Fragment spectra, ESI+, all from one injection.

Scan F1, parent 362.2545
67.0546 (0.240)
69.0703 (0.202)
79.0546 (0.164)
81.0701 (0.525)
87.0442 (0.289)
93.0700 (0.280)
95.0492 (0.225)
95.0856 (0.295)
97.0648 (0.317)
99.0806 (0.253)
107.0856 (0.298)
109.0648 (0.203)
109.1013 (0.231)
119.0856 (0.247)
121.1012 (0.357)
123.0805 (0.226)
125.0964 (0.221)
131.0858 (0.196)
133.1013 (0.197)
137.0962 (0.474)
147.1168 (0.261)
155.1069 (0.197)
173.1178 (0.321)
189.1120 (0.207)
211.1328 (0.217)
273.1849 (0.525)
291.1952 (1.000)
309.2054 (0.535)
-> Tentatively delta14-9-PhytoF, CCC(O)C=CC(O)C1CC(O)C(CCCCCCCC(=O)O)O1 or a related isomer (C18H32O6, [M+NH4]+). Estimated probability 0.59. Elutes at 2.9 min.
Peak formulas, by exact mass: 309.2054 = C18H29O4+ (loss of 2 H2O + NH3); 291.1952 = C18H27O3+ (loss of H9NO3); 273.1849 = C18H25O2+ (loss of H11NO4); 189.1120 = C9H17O4+ (loss of C9H19NO2); 173.1178 = C9H17O3+ (loss of C9H19NO3); 155.1069 = C9H15O2+; 147.1168 = C11H15+; 137.0962 = C9H13O+; 133.1013 = C10H13+; 131.0858 = C10H11+; 125.0964 = C8H13O+; 123.0805 = C8H11O+; 119.0856 = C9H11+; 109.1013 = C8H13+; 109.0648 = C7H9O+; 107.0856 = C8H11+; 99.0806 = C6H11O+; 97.0648 = C6H9O+; 95.0856 = C7H11+; 95.0492 = C6H7O+; 93.0700 = C7H9+; 87.0442 = C4H7O2+; 81.0701 = C6H9+; 79.0546 = C6H7+; 69.0703 = C5H9+; 67.0546 = C5H7+
Candidates for C18H32O6 [M+NH4]+, with the chance of each: delta14-10-PhytoF, CCC(O)C=CC1OC(C(O)CCCCCCCC(=O)O)CC1O: 0.13; delta14-9-PhytoF, CCC(O)C=CC(O)C1CC(O)C(CCCCCCCC(=O)O)O1: 0.09; delta10-13-PhytoF, CCC1OC(C(O)C=CC(O)CCCCCCCC(=O)O)CC1O: 0.04; FA 18:2+4O, CCC(O)C1CC(O)C(C=CC(O)CCCCCCCC(=O)O)O1: 0.04; other: 0.70

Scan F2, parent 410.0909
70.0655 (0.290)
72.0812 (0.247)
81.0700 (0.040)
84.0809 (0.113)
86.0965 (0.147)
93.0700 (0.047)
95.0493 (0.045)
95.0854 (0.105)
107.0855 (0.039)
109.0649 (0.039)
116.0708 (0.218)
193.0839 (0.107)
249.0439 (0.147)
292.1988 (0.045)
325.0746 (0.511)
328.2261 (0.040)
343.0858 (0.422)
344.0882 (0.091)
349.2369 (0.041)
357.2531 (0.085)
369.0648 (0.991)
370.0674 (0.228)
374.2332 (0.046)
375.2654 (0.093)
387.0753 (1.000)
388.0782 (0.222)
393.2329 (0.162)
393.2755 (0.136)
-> Low-mass fragments fit 116.0708 C5H10NO2+, 95.0854 C7H11+, 86.0965 C5H12N+, 84.0809 C5H10N+, 72.0812 C4H10N+, 70.0655 C4H8N+. Elutes at 2.9 min.

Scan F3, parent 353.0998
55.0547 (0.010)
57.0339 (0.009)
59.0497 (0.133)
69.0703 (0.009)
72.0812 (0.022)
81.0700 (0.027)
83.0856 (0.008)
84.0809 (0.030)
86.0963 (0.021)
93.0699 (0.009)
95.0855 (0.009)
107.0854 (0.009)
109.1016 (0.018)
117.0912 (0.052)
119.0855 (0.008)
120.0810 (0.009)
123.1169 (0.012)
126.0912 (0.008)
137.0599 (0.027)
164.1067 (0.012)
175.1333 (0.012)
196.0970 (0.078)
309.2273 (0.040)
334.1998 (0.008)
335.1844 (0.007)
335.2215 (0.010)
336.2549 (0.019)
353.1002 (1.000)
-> Low-mass fragments fit 123.1169 C9H15+, 120.0810 C8H10N+, 119.0855 C9H11+, 109.1016 C8H13+, 107.0854 C8H11+, 95.0855 C7H11+, 93.0699 C7H9+, 86.0963 C5H12N+, 84.0809 C5H10N+, 83.0856 C6H11+, 81.0700 C6H9+, 72.0812 C4H10N+, 69.0703 C5H9+, 59.0497 C3H7O+, 57.0339 C3H5O+, 55.0547 C4H7+. Elutes at 2.9 min.

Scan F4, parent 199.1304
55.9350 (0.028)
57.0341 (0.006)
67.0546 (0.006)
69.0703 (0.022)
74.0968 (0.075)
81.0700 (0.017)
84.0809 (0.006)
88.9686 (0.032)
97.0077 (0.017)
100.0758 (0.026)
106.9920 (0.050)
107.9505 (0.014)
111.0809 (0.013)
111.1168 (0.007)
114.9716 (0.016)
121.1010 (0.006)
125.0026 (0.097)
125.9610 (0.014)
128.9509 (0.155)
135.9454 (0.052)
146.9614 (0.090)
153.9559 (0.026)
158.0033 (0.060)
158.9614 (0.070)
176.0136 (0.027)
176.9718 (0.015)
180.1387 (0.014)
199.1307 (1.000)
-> Best ion formula, uncertain: C9H20NaO3+. Another ion of the same compound would help confirm this. Elutes at 2.9 min.

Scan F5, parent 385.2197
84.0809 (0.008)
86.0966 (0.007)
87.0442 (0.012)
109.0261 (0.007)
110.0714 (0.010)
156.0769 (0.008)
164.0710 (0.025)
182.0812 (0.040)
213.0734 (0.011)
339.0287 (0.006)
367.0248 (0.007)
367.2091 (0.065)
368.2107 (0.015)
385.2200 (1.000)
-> Losses from the precursor: H2O to 367.2091. Low-mass fragments fit 87.0442 C4H7O2+, 86.0966 C5H12N+, 84.0809 C5H10N+. Elutes at 2.9 min.

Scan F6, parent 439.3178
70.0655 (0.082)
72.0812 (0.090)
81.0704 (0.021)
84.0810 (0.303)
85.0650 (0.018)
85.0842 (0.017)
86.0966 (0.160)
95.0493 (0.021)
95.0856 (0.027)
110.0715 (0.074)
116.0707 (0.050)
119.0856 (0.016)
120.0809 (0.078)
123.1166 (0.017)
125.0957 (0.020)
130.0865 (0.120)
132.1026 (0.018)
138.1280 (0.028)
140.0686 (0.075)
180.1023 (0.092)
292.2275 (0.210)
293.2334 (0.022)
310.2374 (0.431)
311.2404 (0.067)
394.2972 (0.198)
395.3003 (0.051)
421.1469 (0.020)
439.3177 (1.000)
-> Losses from the precursor: CH3NO to 394.2972. Low-mass fragments fit 138.1280 C9H16N+, 120.0809 C8H10N+, 116.0707 C5H10NO2+, 95.0856 C7H11+, 86.0966 C5H12N+, 84.0810 C5H10N+, 72.0812 C4H10N+, 70.0655 C4H8N+. Formula candidates: C24H43N2O5+ (score 0.26, explains 83%). Elutes at 2.9 min.

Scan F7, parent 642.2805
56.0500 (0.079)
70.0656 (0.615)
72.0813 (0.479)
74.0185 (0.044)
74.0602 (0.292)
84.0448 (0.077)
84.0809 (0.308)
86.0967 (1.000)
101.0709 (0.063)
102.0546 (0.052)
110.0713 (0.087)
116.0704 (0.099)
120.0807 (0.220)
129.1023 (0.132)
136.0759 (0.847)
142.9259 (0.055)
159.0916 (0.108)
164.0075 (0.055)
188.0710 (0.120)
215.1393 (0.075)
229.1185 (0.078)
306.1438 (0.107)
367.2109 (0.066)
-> C31H40N5O10+; most likely C31H39N5O10 as [M+H]+. No structure assigned. Estimated probability 0.80. Elutes at 3.0 min.
Peak formulas, by exact mass: 306.1438 = C15H20N3O4+; 229.1185 = C10H17N2O4+; 215.1393 = C10H19N2O3+; 188.0710 = C11H10NO2+; 159.0916 = C10H11N2+; 136.0759 = C8H10NO+; 129.1023 = C6H13N2O+; 120.0807 = C8H10N+; 116.0704 = C5H10NO2+; 110.0713 = C5H8N3+; 102.0546 = C4H8NO2+; 101.0709 = C4H9N2O+; 86.0967 = C5H12N+; 84.0809 = C5H10N+; 84.0448 = C4H6NO+; 74.0602 = C3H8NO+; 72.0813 = C4H10N+; 70.0656 = C4H8N+; 56.0500 = C3H6N+
Candidates for C31H39N5O10 [M+H]+, with the chance of each: CC(O)C(=O)NC(C(=O)NC(Cc1ccc(O)cc1)C(=O)NC(C(=O)NC(Cc1c[nH]c2ccccc12)C(=O)O)C(C)O)C(C)O (in silico): 0.10; other: 0.90

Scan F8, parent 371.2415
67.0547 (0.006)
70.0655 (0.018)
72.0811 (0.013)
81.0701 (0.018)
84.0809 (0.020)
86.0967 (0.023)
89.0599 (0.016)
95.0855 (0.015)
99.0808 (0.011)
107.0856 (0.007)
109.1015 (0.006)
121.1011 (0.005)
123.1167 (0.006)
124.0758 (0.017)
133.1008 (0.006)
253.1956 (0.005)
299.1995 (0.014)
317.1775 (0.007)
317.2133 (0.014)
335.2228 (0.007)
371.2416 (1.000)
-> Low-mass fragments fit 133.1008 C10H13+, 123.1167 C9H15+, 109.1015 C8H13+, 107.0856 C8H11+, 99.0808 C6H11O+, 95.0855 C7H11+, 89.0599 C4H9O2+, 86.0967 C5H12N+, 84.0809 C5H10N+, 81.0701 C6H9+, 72.0811 C4H10N+, 70.0655 C4H8N+, 67.0547 C5H7+. Elutes at 2.9 min.

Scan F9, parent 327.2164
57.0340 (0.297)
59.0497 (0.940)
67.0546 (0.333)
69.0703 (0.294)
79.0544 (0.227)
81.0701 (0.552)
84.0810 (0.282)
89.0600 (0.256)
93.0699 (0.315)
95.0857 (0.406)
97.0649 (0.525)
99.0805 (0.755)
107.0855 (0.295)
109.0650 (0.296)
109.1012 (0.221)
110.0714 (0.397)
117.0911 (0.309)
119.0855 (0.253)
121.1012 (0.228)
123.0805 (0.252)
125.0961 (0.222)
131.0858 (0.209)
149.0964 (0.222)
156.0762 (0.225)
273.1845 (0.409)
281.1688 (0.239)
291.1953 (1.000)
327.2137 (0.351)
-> Losses from the precursor: 2 H2O to 291.1953, 3 H2O to 273.1845. Low-mass fragments fit 149.0964 C10H13O+, 131.0858 C10H11+, 119.0855 C9H11+, 109.1012 C8H13+, 107.0855 C8H11+, 95.0857 C7H11+, 93.0699 C7H9+, 89.0600 C4H9O2+, 84.0810 C5H10N+, 81.0701 C6H9+, 79.0544 C6H7+, 69.0703 C5H9+, 67.0546 C5H7+, 59.0497 C3H7O+, 57.0340 C3H5O+. Elutes at 2.9 min.

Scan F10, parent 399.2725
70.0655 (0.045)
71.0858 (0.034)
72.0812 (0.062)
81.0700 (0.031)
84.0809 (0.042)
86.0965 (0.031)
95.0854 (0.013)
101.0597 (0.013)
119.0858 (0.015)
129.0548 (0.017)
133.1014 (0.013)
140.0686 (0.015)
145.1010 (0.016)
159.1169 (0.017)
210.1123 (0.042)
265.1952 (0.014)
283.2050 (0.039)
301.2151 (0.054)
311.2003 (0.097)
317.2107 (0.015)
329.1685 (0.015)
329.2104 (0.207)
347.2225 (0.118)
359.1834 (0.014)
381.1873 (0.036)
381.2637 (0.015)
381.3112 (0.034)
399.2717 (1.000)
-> Low-mass fragments fit 159.1169 C12H15+, 145.1010 C11H13+, 133.1014 C10H13+, 119.0858 C9H11+, 95.0854 C7H11+, 86.0965 C5H12N+, 84.0809 C5H10N+, 81.0700 C6H9+, 72.0812 C4H10N+, 71.0858 C5H11+, 70.0655 C4H8N+. Elutes at 2.9 min.

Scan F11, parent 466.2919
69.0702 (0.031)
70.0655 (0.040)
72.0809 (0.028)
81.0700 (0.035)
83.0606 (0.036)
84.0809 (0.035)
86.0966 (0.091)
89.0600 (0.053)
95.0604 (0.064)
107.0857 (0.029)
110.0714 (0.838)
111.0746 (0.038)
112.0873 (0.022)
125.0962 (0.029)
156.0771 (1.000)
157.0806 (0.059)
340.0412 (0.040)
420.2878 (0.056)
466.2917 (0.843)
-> Best ion formula, uncertain: C24H40N3O6+. Likely class: Carboxylic acids and derivatives. Estimated probability 0.64. Elutes at 2.9 min.
Peak formulas, by exact mass: 466.2917 = C24H40N3O6+ (precursor); 420.2878 = C23H38N3O4+ (loss of CH2O2); 156.0771 = C6H10N3O2+; 110.0714 = C5H8N3+; 95.0604 = C5H7N2+; 86.0966 = C5H12N+

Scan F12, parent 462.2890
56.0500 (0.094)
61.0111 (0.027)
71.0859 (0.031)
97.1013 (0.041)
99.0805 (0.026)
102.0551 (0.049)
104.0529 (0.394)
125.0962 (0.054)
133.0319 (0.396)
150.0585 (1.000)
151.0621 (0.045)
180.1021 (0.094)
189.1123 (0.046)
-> Best ion formula, uncertain: C23H44NO6S+. Estimated probability 0.72. Elutes at 3.0 min.
Peak formulas, by exact mass: 189.1123 = C9H17O4+; 180.1021 = C10H14NO2+; 150.0585 = C5H12NO2S+; 133.0319 = C5H9O2S+; 125.0962 = C8H13O+; 104.0529 = C4H10NS+; 102.0551 = C4H8NO2+; 97.1013 = C7H13+; 56.0500 = C3H6N+

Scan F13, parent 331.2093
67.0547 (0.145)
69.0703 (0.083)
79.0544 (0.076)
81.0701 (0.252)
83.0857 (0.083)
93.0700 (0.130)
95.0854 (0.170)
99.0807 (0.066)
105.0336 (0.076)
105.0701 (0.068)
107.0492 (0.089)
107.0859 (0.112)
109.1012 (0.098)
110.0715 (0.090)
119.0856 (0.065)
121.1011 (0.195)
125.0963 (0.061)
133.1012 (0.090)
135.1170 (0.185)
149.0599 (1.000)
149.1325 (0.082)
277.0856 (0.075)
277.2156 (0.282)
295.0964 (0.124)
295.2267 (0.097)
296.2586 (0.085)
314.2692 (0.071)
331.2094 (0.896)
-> Best ion formula, uncertain: C15H32NaO6+. Another ion of the same compound would help confirm this. Elutes at 2.9 min.

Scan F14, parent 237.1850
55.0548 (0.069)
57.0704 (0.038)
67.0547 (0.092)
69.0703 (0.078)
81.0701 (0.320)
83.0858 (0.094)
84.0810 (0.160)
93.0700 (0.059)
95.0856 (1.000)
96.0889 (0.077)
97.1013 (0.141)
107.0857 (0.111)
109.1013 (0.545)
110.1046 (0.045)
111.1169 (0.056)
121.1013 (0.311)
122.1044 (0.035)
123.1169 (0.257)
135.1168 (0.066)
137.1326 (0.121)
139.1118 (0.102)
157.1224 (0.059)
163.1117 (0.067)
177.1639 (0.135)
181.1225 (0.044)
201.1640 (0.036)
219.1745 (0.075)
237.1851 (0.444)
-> Losses from the precursor: C2H4O2 to 177.1639. Low-mass fragments fit 137.1326 C10H17+, 135.1168 C10H15+, 123.1169 C9H15+, 111.1169 C8H15+, 109.1013 C8H13+, 107.0857 C8H11+, 97.1013 C7H13+, 95.0856 C7H11+, 93.0700 C7H9+, 83.0858 C6H11+, 81.0701 C6H9+, 69.0703 C5H9+, 67.0547 C5H7+, 55.0548 C4H7+. Elutes at 3.0 min.

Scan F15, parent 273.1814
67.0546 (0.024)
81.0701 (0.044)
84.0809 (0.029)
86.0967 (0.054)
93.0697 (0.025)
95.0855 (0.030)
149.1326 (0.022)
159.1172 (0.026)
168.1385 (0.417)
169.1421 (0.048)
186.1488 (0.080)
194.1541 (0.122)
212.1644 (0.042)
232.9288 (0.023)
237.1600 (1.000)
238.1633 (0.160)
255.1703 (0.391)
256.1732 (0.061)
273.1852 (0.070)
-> The ion is C13H25N2O4+. A better scan would help confirm this. Estimated probability 0.91. Elutes at 2.9 min.
Peak formulas, by exact mass: 255.1703 = C13H23N2O3+ (loss of H2O); 237.1600 = C13H21N2O2+ (loss of 2 H2O); 212.1644 = C12H22NO2+ (loss of CH3NO2); 194.1541 = C12H20NO+ (loss of CH5NO3); 186.1488 = C10H20NO2+ (loss of C3H5NO2); 168.1385 = C10H18NO+ (loss of C3H7NO3); 86.0967 = C5H12N+ (loss of C8H13NO4); 81.0701 = C6H9+ (loss of C7H16N2O4)

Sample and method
Species: Mus musculus
MS platform: Q Exactive
Strain: C57BL/6N
Method: C18 UHPLC, Q Exactive, positive mode
Material: feces
Title: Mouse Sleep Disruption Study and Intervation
